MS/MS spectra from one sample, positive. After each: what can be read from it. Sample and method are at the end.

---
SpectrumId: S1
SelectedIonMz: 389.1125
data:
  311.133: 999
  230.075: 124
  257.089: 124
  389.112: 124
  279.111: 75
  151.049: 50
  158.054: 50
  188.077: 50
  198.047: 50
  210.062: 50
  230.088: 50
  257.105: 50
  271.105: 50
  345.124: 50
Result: The ion is C17H22N2NaO5S+. Observed at 152 s.

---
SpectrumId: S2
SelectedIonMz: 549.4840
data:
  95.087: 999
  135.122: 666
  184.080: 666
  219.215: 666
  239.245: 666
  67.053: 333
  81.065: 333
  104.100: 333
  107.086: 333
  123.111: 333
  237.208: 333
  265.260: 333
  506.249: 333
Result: Best ion formula, uncertain: C35H65O4+. This scan alone may not settle the call. Observed at 152 s.

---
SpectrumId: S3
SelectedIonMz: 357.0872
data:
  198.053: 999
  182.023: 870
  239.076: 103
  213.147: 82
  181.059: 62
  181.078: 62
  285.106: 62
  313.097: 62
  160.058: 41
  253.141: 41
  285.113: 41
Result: [M+Na]+ of C16H18N2O4S; probably Penicillin G, CC1(C)SC2C(NC(=O)Cc3ccccc3)C(=O)N2C1C(=O)O or a near isomer. (p = 0.87). Observed at 153 s.
Fragment ions: 313.097: C15H18N2NaO2S+ (CO2 lost) | 160.058: C4H11NNaO4+ (C12H7NS lost)
Chance of each structure for C16H18N2O4S [M+Na]+: Penicillin G, CC1(C)SC2C(NC(=O)Cc3ccccc3)C(=O)N2C1C(=O)O, p=0.87 | none of these, p=0.13

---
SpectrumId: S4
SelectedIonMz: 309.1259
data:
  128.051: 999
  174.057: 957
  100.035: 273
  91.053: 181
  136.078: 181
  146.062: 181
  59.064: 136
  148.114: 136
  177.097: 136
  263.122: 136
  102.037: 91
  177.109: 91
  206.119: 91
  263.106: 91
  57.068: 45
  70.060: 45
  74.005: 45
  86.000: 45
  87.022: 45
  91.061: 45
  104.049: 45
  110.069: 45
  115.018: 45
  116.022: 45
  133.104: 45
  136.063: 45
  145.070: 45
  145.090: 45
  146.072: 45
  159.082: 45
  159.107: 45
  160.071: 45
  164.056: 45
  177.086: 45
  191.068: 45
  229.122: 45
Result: The ion is C15H21N2O3S+. Likely class: Carboxylic acids and derivatives. (p = 1.00). Observed at 153 s.
Fragment ions: 263.122: C14H19N2OS+ (CH2O2 lost) | 229.122: C15H17O2+ (H4N2OS lost) | 174.057: C7H12NO2S+ (C8H9NO lost) | 146.062: C6H12NOS+ (C9H9NO2 lost) | 136.078: C5H14NOS+ (C10H7NO2 lost) | 133.104: C7H17S+ (C8H4N2O3 lost) | 104.049: C7H6N+ | 91.053: C7H7+ | 74.005: C2H4NS+

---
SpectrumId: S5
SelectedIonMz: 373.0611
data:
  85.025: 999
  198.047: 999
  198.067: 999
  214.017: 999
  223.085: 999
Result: The ion is C16H18KN2O4S+. Another ion of the same compound would help confirm this. Observed at 154 s.

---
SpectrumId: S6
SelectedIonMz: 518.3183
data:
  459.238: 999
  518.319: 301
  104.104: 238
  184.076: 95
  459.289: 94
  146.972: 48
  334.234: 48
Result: Best ion formula, uncertain: C24H50NNaO7P+. This scan alone may not settle the call. Observed at 154 s.

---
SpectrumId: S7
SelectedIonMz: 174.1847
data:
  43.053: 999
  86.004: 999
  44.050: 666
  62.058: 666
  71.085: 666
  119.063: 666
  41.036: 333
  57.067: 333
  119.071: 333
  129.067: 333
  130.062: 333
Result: C10H24NO+; most likely C10H23NO as [M+H]+. No structure assigned. Observed at 156 s.

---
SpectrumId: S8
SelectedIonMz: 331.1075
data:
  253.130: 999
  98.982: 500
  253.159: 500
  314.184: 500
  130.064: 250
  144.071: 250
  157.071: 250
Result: Tentatively benzylpenilloic acid, CC1(C)SC(CNC(=O)Cc2ccccc2)NC1C(=O)O (C15H20N2O3S, [M+Na]+). Another ion of the same compound would help confirm this. (p = 0.51). Observed at 156 s.
Fragment ions: 253.130: C14H18N2NaO+ (CH2O2S lost)

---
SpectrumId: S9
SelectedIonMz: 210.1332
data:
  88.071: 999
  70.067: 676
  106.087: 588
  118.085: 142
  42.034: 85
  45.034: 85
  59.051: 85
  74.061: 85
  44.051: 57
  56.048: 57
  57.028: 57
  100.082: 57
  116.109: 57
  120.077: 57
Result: Best ion formula, uncertain: C8H20NO5+. This scan alone may not settle the call. Some main peaks are unassigned, so the spectrum may be mixed. Observed at 157 s.

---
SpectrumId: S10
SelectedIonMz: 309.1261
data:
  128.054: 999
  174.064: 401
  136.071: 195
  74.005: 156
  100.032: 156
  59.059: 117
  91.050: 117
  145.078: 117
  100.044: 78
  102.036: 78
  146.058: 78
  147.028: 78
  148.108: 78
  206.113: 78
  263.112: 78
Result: [M+H]+ of C15H20N2O3S, probably benzylpenilloic acid, CC1(C)SC(CNC(=O)Cc2ccccc2)NC1C(=O)O. Likely class: Carboxylic acids and derivatives. This scan alone may not settle the call. (p = 0.74). Observed at 157 s.
Fragment ions: 145.078: C6H13N2S+ (C9H8O3 lost) | 128.054: C6H10NS+ (C9H11NO3 lost) | 102.036: C4H8NS+ | 91.050: C2H7N2O2+ | 74.005: C2H4NS+ | 59.059: C2H7N2+
Chance of each structure for C15H20N2O3S [M+H]+: benzylpenilloic acid, CC1(C)SC(CNC(=O)Cc2ccccc2)NC1C(=O)O, p=0.74 | none of these, p=0.26

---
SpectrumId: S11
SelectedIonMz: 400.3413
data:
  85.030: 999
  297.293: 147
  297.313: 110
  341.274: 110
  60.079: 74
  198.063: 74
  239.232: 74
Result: The ion is C23H46NO4+. This scan alone may not settle the call. Some main peaks are unassigned, so the spectrum may be mixed. Observed at 157 s.

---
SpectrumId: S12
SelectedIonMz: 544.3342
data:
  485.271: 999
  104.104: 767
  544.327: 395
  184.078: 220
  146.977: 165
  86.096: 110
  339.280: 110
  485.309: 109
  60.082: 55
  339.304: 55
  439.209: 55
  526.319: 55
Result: Best ion formula, uncertain: C28H51NO7P+. This scan alone may not settle the call. Some main peaks are unassigned, so the spectrum may be mixed. Observed at 158 s.

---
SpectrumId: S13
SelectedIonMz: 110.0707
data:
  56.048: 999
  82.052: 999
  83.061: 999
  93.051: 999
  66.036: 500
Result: C5H8N3+; most likely C5H7N3 as [M+H]+. No structure assigned. This scan alone may not settle the call. (p = 0.81). Observed at 158 s.
Fragment ions: 83.061: C4H7N2+ (HCN lost) | 56.048: C3H6N+ (C2H2N2 lost)
Chance of each structure for C5H7N3 [M+H]+: 3,4-diaminopyridine, N=c1cc[nH]cc1N, p=0.31 | 4-ethylidene-1H-1,3,5-triazine, CC=C1N=CNC=N1, p=0.03 | none of these, p=0.66

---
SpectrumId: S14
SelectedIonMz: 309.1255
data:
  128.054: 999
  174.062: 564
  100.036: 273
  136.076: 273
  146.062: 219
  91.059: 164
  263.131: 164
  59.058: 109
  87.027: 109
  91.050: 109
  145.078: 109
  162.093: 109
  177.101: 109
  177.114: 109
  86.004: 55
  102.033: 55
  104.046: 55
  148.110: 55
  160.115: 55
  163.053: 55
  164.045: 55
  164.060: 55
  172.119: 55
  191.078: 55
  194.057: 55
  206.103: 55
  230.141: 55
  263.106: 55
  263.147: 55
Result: [M+H]+ of C15H20N2O3S, probably benzylpenilloic acid, CC1(C)SC(CNC(=O)Cc2ccccc2)NC1C(=O)O. Likely class: Carboxylic acids and derivatives. (p = 0.73). Observed at 158 s.
Fragment ions: 177.101: C10H13N2O+ (C5H8O2S lost) | 162.093: C7H16NOS+ (C8H5NO2 lost) | 145.078: C6H13N2S+ (C9H8O3 lost) | 136.076: C8H10NO+ (*NC(=O)Cc1ccccc1) | 128.054: C6H10NS+ (C9H11NO3 lost) | 102.033: C7H4N+ | 91.050: C2H7N2O2+ | 87.027: C4H7S+
Chance of each structure for C15H20N2O3S [M+H]+: benzylpenilloic acid, CC1(C)SC(CNC(=O)Cc2ccccc2)NC1C(=O)O, p=0.73 | none of these, p=0.27

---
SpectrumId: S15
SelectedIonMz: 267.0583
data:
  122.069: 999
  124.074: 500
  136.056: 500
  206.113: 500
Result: Best ion formula, uncertain: C9H12N2NaO6+. Another ion of the same compound would help confirm this. Observed at 159 s.

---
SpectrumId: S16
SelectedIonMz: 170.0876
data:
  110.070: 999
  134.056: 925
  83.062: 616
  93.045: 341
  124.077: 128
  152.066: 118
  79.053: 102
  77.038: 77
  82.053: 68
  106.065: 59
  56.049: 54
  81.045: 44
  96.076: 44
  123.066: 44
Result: By mass alone: 56.049 C3H6N+. Formula: undetermined. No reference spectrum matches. Observed at 160 s.

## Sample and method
Organism or sample type: Homo sapiens
Instrument: ABI Sciex 6600 TripleTOF
Study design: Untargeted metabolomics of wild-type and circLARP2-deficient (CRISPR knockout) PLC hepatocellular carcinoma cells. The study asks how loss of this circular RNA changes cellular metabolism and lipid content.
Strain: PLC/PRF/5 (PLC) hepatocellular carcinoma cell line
Genotype: circLARP2 knockout
Material: Cultured cells
Run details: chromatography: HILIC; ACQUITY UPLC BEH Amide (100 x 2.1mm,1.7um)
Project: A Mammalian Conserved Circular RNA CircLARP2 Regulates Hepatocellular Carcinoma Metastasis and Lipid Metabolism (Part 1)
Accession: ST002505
